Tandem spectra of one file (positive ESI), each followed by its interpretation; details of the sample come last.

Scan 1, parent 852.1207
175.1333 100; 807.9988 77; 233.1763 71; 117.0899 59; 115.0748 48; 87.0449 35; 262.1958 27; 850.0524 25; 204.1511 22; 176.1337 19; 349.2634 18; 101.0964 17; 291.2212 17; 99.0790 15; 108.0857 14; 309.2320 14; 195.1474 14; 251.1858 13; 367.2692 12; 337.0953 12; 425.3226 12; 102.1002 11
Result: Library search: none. No confident formula. Small ions: 101.0964 C6H13O+. RT 9.1 min.

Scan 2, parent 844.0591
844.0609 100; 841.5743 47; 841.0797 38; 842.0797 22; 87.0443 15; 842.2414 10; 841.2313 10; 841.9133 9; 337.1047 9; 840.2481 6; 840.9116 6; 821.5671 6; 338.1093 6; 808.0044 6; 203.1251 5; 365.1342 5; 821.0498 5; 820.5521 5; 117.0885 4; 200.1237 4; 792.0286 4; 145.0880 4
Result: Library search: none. No confident formula. Small ions: 87.0443 C4H7O2+. RT 9.1 min.

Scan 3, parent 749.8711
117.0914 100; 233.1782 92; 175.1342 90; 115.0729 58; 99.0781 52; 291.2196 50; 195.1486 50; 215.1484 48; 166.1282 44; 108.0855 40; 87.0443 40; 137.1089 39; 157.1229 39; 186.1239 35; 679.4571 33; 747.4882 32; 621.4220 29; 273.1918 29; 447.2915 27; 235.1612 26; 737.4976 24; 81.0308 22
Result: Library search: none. No confident formula. Small ions: 157.1229 C9H17O2+, 117.0914 C6H13O2+, 87.0443 C4H7O2+. RT 9.1 min.

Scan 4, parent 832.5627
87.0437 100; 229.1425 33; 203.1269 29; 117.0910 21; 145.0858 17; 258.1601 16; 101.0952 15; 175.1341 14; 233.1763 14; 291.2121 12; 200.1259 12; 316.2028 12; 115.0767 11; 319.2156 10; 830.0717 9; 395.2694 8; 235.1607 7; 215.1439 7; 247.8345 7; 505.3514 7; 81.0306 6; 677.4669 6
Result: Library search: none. No confident formula. Small ions: 145.0858 C7H13O3+, 117.0910 C6H13O2+, 87.0437 C4H7O2+. RT 9.2 min.

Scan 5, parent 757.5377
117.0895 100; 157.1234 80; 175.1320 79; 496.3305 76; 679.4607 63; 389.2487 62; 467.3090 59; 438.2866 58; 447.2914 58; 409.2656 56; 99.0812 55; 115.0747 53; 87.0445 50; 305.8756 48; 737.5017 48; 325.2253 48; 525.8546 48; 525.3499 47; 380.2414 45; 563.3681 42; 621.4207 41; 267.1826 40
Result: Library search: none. No confident formula. Small ions: 99.0812 C6H11O+, 87.0445 C4H7O2+. RT 9.2 min.

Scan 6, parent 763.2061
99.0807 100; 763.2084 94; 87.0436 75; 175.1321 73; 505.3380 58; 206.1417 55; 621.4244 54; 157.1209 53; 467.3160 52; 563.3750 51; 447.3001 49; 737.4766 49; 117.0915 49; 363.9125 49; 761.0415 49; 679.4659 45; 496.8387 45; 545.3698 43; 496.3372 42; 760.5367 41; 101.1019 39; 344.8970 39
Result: Ion formula probably C33H40NaO19+. RT 9.2 min.

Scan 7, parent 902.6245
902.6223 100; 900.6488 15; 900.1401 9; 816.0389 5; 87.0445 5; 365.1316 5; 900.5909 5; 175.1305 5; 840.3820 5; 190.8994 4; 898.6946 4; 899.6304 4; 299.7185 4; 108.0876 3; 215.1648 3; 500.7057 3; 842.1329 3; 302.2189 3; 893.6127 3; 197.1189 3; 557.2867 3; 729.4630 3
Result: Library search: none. No confident formula. Small ions: 87.0445 C4H7O2+. RT 9.2 min.

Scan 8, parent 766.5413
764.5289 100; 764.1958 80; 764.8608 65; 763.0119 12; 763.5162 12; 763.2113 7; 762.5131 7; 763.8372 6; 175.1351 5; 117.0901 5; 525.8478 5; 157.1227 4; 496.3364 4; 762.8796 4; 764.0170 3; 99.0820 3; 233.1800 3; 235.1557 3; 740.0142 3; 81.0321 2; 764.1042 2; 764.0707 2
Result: Ion formula probably C43H77NO8P+. A better scan would help confirm this. Much of the strong signal is not assigned to this ion. RT 9.2 min.

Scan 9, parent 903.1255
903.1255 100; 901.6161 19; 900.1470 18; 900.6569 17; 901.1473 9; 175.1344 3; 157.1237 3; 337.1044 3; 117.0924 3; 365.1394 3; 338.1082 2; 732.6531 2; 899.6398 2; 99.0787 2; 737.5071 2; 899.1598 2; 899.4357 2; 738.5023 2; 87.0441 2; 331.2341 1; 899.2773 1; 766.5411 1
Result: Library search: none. No confident formula. Small ions: 87.0441 C4H7O2+. RT 9.3 min.

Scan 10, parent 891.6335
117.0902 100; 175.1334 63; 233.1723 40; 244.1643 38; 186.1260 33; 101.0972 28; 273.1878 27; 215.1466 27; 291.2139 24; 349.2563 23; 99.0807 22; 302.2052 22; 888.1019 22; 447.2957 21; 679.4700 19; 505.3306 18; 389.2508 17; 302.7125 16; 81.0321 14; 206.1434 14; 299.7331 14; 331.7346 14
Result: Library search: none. No confident formula. Small ions: 99.0807 C6H11O+. RT 9.3 min.

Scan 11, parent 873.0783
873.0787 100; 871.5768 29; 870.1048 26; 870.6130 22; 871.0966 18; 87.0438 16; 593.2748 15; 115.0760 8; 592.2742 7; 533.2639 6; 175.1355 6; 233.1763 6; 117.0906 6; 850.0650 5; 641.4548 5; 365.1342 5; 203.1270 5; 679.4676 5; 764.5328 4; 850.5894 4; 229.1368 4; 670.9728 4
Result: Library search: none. No confident formula. Small ions: 115.0760 C6H11O2+, 87.0438 C4H7O2+. RT 9.3 min.

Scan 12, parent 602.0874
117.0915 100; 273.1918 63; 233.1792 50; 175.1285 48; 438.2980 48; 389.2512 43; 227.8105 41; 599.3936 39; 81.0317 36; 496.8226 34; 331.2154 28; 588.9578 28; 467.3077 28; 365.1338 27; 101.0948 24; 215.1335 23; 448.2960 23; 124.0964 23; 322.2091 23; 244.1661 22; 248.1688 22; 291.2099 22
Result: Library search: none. No confident formula. Small ions: 117.0915 C6H13O2+. RT 9.3 min.

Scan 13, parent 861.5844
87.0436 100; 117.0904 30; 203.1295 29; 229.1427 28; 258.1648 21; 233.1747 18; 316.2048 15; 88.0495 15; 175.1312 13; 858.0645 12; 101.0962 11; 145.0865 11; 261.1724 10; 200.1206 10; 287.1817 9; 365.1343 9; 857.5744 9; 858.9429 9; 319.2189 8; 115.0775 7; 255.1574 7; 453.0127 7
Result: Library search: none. No confident formula. Small ions: 145.0865 C7H13O3+, 101.0962 C6H13O+, 87.0436 C4H7O2+. RT 9.3 min.

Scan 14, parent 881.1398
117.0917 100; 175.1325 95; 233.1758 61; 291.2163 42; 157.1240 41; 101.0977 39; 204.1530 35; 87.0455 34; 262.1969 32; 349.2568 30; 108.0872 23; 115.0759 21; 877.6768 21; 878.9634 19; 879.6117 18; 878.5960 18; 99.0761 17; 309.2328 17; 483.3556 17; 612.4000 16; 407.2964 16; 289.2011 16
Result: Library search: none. No confident formula. Small ions: 117.0917 C6H13O2+, 115.0759 C6H11O2+. RT 9.3 min.

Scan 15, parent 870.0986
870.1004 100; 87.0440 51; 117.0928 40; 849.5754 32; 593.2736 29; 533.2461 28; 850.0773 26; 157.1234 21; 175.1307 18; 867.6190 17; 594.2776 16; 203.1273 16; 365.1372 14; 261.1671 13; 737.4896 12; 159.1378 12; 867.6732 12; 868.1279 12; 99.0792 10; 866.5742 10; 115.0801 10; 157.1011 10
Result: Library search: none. No confident formula. Small ions: 159.1378 C9H19O2+, 157.1011 C12H13+, 87.0440 C4H7O2+. RT 9.3 min.

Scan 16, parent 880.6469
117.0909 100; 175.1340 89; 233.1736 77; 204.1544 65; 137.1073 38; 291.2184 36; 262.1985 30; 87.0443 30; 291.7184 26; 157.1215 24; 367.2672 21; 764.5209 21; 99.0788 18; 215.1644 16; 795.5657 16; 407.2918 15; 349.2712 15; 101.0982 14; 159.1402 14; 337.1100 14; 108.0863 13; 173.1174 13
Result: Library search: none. No confident formula. Small ions: 173.1174 C9H17O3+, 137.1073 C8H13N2+, 87.0443 C4H7O2+. RT 9.3 min.

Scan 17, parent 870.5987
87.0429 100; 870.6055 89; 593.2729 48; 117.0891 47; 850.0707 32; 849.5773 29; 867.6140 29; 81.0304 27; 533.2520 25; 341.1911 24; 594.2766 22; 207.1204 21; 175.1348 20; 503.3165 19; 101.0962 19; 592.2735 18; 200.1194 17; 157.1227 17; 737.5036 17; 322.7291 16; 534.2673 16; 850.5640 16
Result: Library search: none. No confident formula. Small ions: 157.1227 C9H17O2+, 101.0962 C6H13O+. RT 9.3 min.

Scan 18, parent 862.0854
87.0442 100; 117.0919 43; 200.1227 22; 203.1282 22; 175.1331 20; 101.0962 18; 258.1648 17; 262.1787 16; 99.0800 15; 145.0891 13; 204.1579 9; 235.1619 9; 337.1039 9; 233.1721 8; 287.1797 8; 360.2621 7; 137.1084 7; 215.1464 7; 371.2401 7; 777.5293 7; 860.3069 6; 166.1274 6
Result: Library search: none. No confident formula. Small ions: 101.0962 C6H13O+, 87.0442 C4H7O2+. RT 9.3 min.

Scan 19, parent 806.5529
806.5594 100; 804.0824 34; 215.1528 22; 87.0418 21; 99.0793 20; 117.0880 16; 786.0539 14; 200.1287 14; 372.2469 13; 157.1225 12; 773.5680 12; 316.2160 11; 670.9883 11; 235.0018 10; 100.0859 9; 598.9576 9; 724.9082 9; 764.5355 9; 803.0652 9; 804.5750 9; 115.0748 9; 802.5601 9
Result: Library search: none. No confident formula. Small ions: 157.1225 C9H17O2+, 100.0859 C4H10N3+. RT 9.4 min.

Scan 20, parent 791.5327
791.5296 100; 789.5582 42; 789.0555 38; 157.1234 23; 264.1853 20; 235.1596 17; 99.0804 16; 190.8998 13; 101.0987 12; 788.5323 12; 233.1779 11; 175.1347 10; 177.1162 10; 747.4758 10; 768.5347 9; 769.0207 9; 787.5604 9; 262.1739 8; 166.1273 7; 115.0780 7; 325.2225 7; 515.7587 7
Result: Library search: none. No confident formula. RT 9.4 min.

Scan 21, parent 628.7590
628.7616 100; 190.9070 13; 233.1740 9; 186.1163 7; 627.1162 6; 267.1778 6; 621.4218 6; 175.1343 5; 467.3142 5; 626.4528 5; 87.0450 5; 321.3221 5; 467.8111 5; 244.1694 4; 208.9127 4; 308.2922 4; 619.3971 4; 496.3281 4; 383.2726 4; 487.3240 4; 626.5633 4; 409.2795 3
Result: Likely inorganic or metal-containing ion. A better scan would help confirm this. Estimated probability 0.70. RT 9.5 min.

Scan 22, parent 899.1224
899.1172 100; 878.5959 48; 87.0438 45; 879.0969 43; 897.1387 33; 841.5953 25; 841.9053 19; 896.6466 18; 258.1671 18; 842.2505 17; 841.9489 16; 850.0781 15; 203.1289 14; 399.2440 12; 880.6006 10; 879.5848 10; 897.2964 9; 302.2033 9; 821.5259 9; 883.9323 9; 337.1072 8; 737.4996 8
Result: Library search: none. No confident formula. Small ions: 87.0438 C4H7O2+. RT 9.5 min.

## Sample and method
Species: Homo sapiens
MS platform: maXis
Material: feces
Study: Danone fermentation study
